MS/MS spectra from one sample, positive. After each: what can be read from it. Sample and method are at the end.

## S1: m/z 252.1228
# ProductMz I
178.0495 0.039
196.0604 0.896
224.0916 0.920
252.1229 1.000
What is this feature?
[M+H]+ of C13H17NO4, probably CCOC(=O)c1cc(C(=O)OCC)c(C)nc1C. Likely class: Pyridines and derivatives. tR 538 s.
Possible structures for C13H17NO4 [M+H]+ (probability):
- CCOC(=O)c1cc(C(=O)OCC)c(C)nc1C, p=0.73
- diethyl 2-ethylpyridine-3,5-dicarboxylate, CCOC(=O)c1cnc(CC)c(C(=O)OCC)c1, p=0.08
- not listed, p=0.19
Peak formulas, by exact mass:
- 252.1229 = precursor
- 224.0916 = C11H14NO4+ (loss of C2H4)
- 196.0604 = C9H10NO4+ (loss of C4H8)
- 178.0495 = C9H8NO3+ (loss of C4H10O)

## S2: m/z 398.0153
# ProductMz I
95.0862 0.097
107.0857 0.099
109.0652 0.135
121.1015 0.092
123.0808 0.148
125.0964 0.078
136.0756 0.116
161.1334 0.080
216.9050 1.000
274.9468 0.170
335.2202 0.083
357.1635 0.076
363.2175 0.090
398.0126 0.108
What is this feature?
Likely formula C17H17BrClNO3 ([M+H]+, ion C17H18BrClNO3+). tR 553 s.
Peak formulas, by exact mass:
- 398.0126 = precursor
- 274.9468 = C10H9BrClO2+
- 216.9050 = C7H3BrClO+
- 161.1334 = C12H17+
- 136.0756 = C8H10NO+
- 125.0964 = C8H13O+
- 123.0808 = C8H11O+
- 121.1015 = C9H13+
- 109.0652 = C7H9O+
- 107.0857 = C8H11+
- 95.0862 = C7H11+

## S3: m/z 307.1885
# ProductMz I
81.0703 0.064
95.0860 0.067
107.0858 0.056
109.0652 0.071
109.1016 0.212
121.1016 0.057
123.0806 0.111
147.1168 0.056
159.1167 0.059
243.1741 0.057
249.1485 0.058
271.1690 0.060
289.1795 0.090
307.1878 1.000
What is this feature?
Best ion formula, uncertain: C16H28NaO4+. This ion alone may not settle the call. tR 504 s.
Peak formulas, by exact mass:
- 307.1878 = precursor
- 159.1167 = C12H15+
- 147.1168 = C11H15+
- 123.0806 = C8H11O+
- 121.1016 = C9H13+
- 109.1016 = C8H13+
- 109.0652 = C7H9O+
- 107.0858 = C8H11+
- 95.0860 = C7H11+
- 81.0703 = C6H9+

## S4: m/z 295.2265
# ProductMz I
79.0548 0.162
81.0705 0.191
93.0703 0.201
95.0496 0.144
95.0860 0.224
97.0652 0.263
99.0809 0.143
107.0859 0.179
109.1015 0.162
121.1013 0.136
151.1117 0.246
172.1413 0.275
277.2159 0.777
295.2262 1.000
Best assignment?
Likely formula C18H30O3 ([M+H]+, ion C18H31O3+). tR 541 s.
Peak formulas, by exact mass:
- 295.2262 = precursor
- 277.2159 = C18H29O2+ (loss of H2O)
- 151.1117 = C10H15O+
- 121.1013 = C9H13+
- 109.1015 = C8H13+
- 107.0859 = C8H11+
- 99.0809 = C6H11O+
- 97.0652 = C6H9O+
- 95.0860 = C7H11+
- 95.0496 = C6H7O+
- 93.0703 = C7H9+
- 81.0705 = C6H9+
- 79.0548 = C6H7+

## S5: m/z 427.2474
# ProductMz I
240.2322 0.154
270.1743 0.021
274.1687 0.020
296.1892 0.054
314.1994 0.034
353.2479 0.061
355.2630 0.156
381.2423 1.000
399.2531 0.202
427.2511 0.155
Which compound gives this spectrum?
Precursor loses CO to 399.2531, CH2O2 to 381.2423. No confident formula. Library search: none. tR 513 s.

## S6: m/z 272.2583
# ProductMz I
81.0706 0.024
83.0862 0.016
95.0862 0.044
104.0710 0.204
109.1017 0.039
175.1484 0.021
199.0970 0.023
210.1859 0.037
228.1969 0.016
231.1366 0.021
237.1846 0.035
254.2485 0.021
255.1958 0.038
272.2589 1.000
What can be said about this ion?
Likely formula C16H33NO2 ([M+H]+, ion C16H34NO2+). tR 546 s.
Possible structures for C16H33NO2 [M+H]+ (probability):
- 2-(Dodecyldimethylammonio)acetate, CCCCCCCCCCCC[N+](C)(C)CC(=O)[O-], p=0.10
- not listed, p=0.90
Peak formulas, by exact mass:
- 272.2589 = precursor
- 254.2485 = C16H32NO+ (loss of H2O)
- 228.1969 = C13H26NO2+ (loss of C3H8)
- 210.1859 = C13H24NO+ (loss of C3H10O)
- 109.1017 = C8H13+
- 104.0710 = C4H10NO2+
- 95.0862 = C7H11+
- 83.0862 = C6H11+
- 81.0706 = C6H9+

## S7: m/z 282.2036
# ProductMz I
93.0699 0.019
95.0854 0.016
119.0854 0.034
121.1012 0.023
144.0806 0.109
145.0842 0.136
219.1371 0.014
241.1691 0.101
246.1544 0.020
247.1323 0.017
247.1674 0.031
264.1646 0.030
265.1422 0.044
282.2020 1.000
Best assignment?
Precursor loses H2O + NH3 to 247.1674. No confident formula. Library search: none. tR 515 s.

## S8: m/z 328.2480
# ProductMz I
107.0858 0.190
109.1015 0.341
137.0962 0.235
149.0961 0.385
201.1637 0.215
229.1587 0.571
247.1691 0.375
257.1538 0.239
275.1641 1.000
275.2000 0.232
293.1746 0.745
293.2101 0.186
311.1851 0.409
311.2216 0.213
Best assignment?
Best ion formula, uncertain: C18H34NO4+. tR 540 s.
Peak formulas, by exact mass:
- 311.2216 = C18H31O4+ (loss of NH3)
- 275.2000 = C18H27O2+ (loss of 2 H2O + NH3)
- 247.1691 = C16H23O2+ (loss of C2H11NO2)
- 229.1587 = C16H21O+ (loss of C2H13NO3)
- 201.1637 = C15H21+
- 149.0961 = C10H13O+
- 137.0962 = C9H13O+
- 109.1015 = C8H13+
- 107.0858 = C8H11+

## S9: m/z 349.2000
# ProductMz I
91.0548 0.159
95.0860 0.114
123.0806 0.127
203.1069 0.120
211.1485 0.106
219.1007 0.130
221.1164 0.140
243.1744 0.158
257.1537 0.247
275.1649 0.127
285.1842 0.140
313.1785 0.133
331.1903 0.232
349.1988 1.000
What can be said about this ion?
Precursor loses H2O to 331.1903, 2 H2O to 313.1785, CH2O2 + H2O to 285.1842. Ranked ion formulas (unconfirmed): C20H29O5+, score 0.88. If C20H29O5+: fragment formulas: 331.1903 C20H27O4+, 275.1649 C17H23O3+, 257.1537 C17H21O2+, 243.1744 C17H23O+, 211.1485 C16H19+, 203.1069 C13H15O2+, 123.0806 C8H11O+, 95.0860 C7H11+, 91.0548 C7H7+. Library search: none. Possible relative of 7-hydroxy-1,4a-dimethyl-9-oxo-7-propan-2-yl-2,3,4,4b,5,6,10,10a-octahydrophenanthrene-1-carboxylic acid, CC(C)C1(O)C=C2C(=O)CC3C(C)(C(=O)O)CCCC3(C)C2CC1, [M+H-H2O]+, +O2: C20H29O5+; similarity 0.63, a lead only. tR 532 s.

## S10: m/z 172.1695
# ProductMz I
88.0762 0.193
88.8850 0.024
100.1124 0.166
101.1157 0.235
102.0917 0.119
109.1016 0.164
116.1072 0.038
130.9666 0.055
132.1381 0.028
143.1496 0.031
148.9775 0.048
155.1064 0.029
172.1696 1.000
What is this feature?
Likely formula C10H21NO ([M+H]+, ion C10H22NO+). tR 545 s.
Possible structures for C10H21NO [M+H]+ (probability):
- Decanamide, CCCCCCCCCC(N)=O, p=0.44
- not listed, p=0.56
Peak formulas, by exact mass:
- 172.1696 = precursor
- 132.1381 = C7H18NO+ (loss of C3H4)
- 116.1072 = C6H14NO+ (loss of C4H8)
- 109.1016 = C8H13+ (loss of C2H9NO)
- 102.0917 = C5H12NO+ (loss of C5H10)
- 100.1124 = C6H14N+ (loss of C4H8O)
- 88.0762 = C4H10NO+ (loss of C6H12)

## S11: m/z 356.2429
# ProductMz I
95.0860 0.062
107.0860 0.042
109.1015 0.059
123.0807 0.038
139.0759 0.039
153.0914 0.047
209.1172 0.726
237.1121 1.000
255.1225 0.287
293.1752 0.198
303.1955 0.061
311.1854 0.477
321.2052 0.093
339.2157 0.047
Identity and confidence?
Likely formula C19H30O5 ([M+NH4]+, ion C19H34NO5+). tR 554 s.
Peak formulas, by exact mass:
- 311.1854 = C17H27O5+ (loss of C2H7N)
- 303.1955 = C19H27O3+ (loss of 2 H2O + NH3)
- 293.1752 = C17H25O4+ (loss of C2H9NO)
- 255.1225 = C13H19O5+
- 209.1172 = C12H17O3+
- 153.0914 = C9H13O2+
- 109.1015 = C8H13+
- 107.0860 = C8H11+
- 95.0860 = C7H11+

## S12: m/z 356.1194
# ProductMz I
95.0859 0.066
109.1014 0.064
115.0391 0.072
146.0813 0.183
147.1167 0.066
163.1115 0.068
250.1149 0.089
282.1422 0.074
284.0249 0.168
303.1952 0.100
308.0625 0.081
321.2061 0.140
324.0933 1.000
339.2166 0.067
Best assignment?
Precursor loses CH4O to 324.0933. Fragments with one fitting formula: 147.1167 C11H15+, 146.0813 C6H12NO3+, 115.0391 C5H7O3+, 109.1014 C8H13+, 95.0859 C7H11+. No confident formula. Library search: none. tR 537 s.

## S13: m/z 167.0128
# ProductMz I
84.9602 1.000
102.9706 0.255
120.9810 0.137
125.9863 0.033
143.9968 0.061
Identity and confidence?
Reads as inorganic or metal-containing ion. tR 503 s.

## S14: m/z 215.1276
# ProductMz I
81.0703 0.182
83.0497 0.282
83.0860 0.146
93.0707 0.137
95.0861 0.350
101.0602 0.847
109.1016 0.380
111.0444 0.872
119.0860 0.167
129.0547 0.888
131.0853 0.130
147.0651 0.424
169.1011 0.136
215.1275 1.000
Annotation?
Likely formula C11H18O4 ([M+H]+, ion C11H19O4+). tR 522 s.
Peak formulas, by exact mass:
- 215.1275 = precursor
- 147.0651 = C6H11O4+ (loss of C5H8)
- 131.0853 = C10H11+ (loss of CH8O4)
- 129.0547 = C6H9O3+ (loss of C5H10O)
- 119.0860 = C9H11+ (loss of C2H8O4)
- 111.0444 = C6H7O2+
- 109.1016 = C8H13+
- 101.0602 = C5H9O2+
- 95.0861 = C7H11+
- 93.0707 = C7H9+
- 83.0860 = C6H11+
- 83.0497 = C5H7O+
- 81.0703 = C6H9+

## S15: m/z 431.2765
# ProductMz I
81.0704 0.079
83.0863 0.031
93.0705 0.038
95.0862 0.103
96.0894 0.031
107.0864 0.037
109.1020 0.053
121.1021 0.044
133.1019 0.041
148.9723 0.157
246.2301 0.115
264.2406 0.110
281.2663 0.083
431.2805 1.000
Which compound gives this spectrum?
Fragments with one fitting formula: 93.0705 C7H9+, 81.0704 C6H9+. No confident formula. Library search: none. tR 527 s.

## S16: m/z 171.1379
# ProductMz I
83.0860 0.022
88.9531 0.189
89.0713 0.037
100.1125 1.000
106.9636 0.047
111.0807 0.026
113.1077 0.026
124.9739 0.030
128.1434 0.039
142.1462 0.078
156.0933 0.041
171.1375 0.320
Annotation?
Likely formula C10H18O2 ([M+H]+, ion C10H19O2+). Much of the strong signal is not assigned to this ion. tR 519 s.

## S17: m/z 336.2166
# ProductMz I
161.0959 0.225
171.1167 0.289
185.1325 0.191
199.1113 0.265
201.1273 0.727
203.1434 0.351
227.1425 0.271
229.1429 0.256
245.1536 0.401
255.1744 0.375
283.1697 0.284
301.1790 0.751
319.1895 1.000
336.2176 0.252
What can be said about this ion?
Likely formula C19H26O4 ([M+NH4]+, ion C19H30NO4+). tR 500 s.
Peak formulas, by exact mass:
- 336.2176 = precursor
- 283.1697 = C19H23O2+ (loss of 2 H2O + NH3)
- 255.1744 = C18H23O+ (loss of CH7NO3)
- 245.1536 = C16H21O2+ (loss of C3H9NO2)
- 229.1429 = C12H21O4+
- 227.1425 = C16H19O+
- 203.1434 = C14H19O+
- 201.1273 = C14H17O+
- 185.1325 = C14H17+
- 171.1167 = C13H15+
- 161.0959 = C11H13O+

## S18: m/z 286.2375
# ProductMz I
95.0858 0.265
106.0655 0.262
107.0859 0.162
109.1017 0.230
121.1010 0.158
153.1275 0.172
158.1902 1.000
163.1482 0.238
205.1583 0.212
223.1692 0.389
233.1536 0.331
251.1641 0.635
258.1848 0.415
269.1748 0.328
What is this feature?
Best ion formula, uncertain: C16H32NO3+. tR 502 s.
Peak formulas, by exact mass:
- 223.1692 = C14H23O2+ (loss of C2H9NO)
- 205.1583 = C14H21O+ (loss of C2H11NO2)
- 158.1902 = C10H24N+
- 153.1275 = C10H17O+
- 121.1010 = C9H13+
- 109.1017 = C8H13+
- 107.0859 = C8H11+
- 106.0655 = C7H8N+
- 95.0858 = C7H11+

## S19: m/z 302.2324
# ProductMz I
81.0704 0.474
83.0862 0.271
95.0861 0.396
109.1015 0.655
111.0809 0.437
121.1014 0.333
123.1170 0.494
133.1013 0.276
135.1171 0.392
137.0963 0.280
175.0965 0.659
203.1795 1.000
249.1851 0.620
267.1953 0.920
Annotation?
Likely formula C16H28O4 ([M+NH4]+, ion C16H32NO4+). tR 518 s.
Peak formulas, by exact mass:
- 267.1953 = C16H27O3+ (loss of H2O + NH3)
- 249.1851 = C16H25O2+ (loss of 2 H2O + NH3)
- 203.1795 = C15H23+ (loss of CH9NO4)
- 175.0965 = C8H15O4+
- 137.0963 = C9H13O+
- 135.1171 = C10H15+
- 133.1013 = C10H13+
- 123.1170 = C9H15+
- 121.1014 = C9H13+
- 111.0809 = C7H11O+
- 109.1015 = C8H13+
- 95.0861 = C7H11+
- 83.0862 = C6H11+
- 81.0704 = C6H9+

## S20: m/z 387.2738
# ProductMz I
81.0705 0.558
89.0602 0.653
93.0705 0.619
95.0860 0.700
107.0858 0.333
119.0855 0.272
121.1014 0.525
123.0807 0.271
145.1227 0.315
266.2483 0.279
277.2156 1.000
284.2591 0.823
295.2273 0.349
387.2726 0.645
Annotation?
Best ion formula, uncertain: C21H39O6+. A better scan would help confirm this. tR 500 s.
Peak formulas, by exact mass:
- 387.2726 = precursor
- 295.2273 = C18H31O3+ (loss of C3H8O3)
- 277.2156 = C18H29O2+
- 145.1227 = C8H17O2+
- 123.0807 = C8H11O+
- 121.1014 = C9H13+
- 119.0855 = C9H11+
- 107.0858 = C8H11+
- 95.0860 = C7H11+
- 93.0705 = C7H9+
- 81.0705 = C6H9+

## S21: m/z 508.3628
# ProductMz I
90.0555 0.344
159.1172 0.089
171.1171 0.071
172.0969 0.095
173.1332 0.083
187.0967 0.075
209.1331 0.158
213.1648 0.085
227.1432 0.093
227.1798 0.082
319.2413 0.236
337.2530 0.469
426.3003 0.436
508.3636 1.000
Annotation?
Best ion formula, uncertain: C29H50NO6+. tR 516 s.
Peak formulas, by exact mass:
- 508.3636 = precursor
- 426.3003 = C27H40NO3+ (loss of C2H10O3)
- 227.1798 = C17H23+
- 227.1432 = C16H19O+
- 213.1648 = C16H21+
- 209.1331 = C16H17+
- 187.0967 = C9H15O4+
- 173.1332 = C13H17+
- 172.0969 = C8H14NO3+
- 171.1171 = C13H15+
- 159.1172 = C12H15+
- 90.0555 = C3H8NO2+

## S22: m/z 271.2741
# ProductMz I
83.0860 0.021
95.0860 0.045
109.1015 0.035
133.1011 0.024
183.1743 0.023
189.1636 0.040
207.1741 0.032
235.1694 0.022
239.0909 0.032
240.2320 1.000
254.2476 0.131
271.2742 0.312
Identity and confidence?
Tentatively N-[3-(methylamino)propyl]dodecanamide, CCCCCCCCCCCC(=O)NCCCNC or a related isomer (C16H34N2O, [M+H]+). tR 515 s.
Possible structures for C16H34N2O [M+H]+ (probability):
- N-[3-(methylamino)propyl]dodecanamide, CCCCCCCCCCCC(=O)NCCCNC, p=0.65
- not listed, p=0.35
Peak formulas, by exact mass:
- 271.2742 = precursor
- 254.2476 = C16H32NO+ (loss of NH3)
- 240.2320 = C15H30NO+ (loss of CH5N)
- 95.0860 = C7H11+

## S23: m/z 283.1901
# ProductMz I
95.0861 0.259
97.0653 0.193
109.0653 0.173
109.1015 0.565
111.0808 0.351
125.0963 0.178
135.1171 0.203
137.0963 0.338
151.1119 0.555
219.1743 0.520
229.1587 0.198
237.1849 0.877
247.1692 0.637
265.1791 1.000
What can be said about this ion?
Composition C16H27O4+; not identified further. tR 522 s.
Peak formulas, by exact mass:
- 247.1692 = C16H23O2+ (loss of 2 H2O)
- 237.1849 = C15H25O2+ (loss of CH2O2)
- 229.1587 = C16H21O+ (loss of 3 H2O)
- 219.1743 = C15H23O+ (loss of CH2O2 + H2O)
- 151.1119 = C10H15O+
- 137.0963 = C9H13O+
- 135.1171 = C10H15+
- 125.0963 = C8H13O+
- 111.0808 = C7H11O+
- 109.1015 = C8H13+
- 109.0653 = C7H9O+
- 97.0653 = C6H9O+
- 95.0861 = C7H11+

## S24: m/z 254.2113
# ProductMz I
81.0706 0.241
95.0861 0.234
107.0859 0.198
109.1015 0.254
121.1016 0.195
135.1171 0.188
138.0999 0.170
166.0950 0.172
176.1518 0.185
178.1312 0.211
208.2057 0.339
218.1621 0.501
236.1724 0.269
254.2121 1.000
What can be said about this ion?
Composition C15H28NO2+; not identified further. tR 531 s.
Peak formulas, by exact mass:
- 254.2121 = precursor
- 208.2057 = C14H26N+ (loss of CH2O2)
- 135.1171 = C10H15+
- 121.1016 = C9H13+
- 109.1015 = C8H13+
- 107.0859 = C8H11+
- 95.0861 = C7H11+
- 81.0706 = C6H9+

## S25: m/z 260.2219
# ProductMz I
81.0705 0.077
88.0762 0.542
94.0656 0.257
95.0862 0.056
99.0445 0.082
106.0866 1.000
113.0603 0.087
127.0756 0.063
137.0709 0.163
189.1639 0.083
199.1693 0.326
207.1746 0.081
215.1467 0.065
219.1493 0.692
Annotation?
Likely formula C14H29NO3 ([M+H]+, ion C14H30NO3+). Likely class: Fatty Acyls. tR 499 s.
Possible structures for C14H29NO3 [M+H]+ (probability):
- N,N-bis(2-hydroxyethyl)decanamide, CCCCCCCCCC(=O)N(CCO)CCO, p=0.43
- not listed, p=0.57
Peak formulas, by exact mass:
- 207.1746 = C14H23O+ (loss of 2 H2O + NH3)
- 199.1693 = C12H23O2+ (loss of C2H7NO)
- 189.1639 = C14H21+ (loss of H9NO3)
- 127.0756 = C7H11O2+
- 113.0603 = C6H9O2+
- 106.0866 = C4H12NO2+
- 99.0445 = C5H7O2+
- 95.0862 = C7H11+
- 94.0656 = C6H8N+
- 88.0762 = C4H10NO+
- 81.0705 = C6H9+

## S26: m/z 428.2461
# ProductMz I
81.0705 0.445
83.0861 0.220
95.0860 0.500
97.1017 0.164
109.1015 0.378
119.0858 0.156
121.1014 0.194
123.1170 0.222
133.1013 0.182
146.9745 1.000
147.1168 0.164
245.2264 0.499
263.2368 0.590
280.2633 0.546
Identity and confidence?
Ranked ion formulas (unconfirmed): C22H38NO5S+, score 0.84. If C22H38NO5S+: main product ions: 280.2633 C18H34NO+, 263.2368 C18H31O+, 245.2264 C18H29+, 147.1168 C11H15+, 146.9745 C4H3O4S+, 133.1013 C10H13+, 123.1170 C9H15+, 121.1014 C9H13+, 119.0858 C9H11+, 109.1015 C8H13+, 97.1017 C7H13+, 95.0860 C7H11+, 83.0861 C6H11+, 81.0705 C6H9+. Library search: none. tR 543 s.

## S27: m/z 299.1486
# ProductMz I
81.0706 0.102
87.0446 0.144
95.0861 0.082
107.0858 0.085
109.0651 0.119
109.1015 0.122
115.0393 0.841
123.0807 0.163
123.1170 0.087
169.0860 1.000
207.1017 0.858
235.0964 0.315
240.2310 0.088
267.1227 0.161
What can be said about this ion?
Likely formula C15H22O6 ([M+H]+, ion C15H23O6+). tR 522 s.
Peak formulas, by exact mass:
- 267.1227 = C14H19O5+ (loss of CH4O)
- 235.0964 = C13H15O4+ (loss of C2H8O2)
- 207.1017 = C12H15O3+ (loss of C3H8O3)
- 169.0860 = C9H13O3+
- 123.1170 = C9H15+
- 123.0807 = C8H11O+
- 115.0393 = C5H7O3+
- 109.1015 = C8H13+
- 109.0651 = C7H9O+
- 107.0858 = C8H11+
- 95.0861 = C7H11+
- 87.0446 = C4H7O2+
- 81.0706 = C6H9+

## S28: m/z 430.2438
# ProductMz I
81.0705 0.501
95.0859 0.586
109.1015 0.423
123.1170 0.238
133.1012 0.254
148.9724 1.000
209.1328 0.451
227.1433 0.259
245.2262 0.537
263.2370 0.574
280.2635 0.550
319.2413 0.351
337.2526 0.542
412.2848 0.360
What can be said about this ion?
Best ion formula, uncertain: C21H36NO8+. This spectrum alone may not be enough to confirm it. tR 528 s.
Peak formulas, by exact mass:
- 280.2635 = C18H34NO+
- 263.2370 = C18H31O+
- 245.2262 = C18H29+
- 227.1433 = C16H19O+
- 209.1328 = C16H17+
- 148.9724 = C3HO7+
- 133.1012 = C10H13+
- 123.1170 = C9H15+
- 109.1015 = C8H13+
- 95.0859 = C7H11+
- 81.0705 = C6H9+

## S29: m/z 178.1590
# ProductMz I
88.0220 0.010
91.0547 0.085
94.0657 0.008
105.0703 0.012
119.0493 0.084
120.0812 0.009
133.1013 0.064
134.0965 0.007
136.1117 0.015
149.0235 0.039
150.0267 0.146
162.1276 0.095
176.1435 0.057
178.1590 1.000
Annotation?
Composition C12H20N+; not identified further. tR 537 s.

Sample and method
Source given for the study: environmental samples
Acquired on: Q Exactive
Study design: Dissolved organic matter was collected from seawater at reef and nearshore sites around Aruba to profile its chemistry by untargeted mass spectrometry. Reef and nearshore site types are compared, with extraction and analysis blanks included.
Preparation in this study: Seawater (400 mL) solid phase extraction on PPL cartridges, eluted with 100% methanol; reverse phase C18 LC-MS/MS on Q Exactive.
Sample metadata: material: seawater dissolved organic matter; setting: reef; method: C18 reverse phase, Q Exactive; depth (m): 10; extract: solid phase extraction (PPL), methanol elution
Title: DOM samples from Aruba 2019
MassIVE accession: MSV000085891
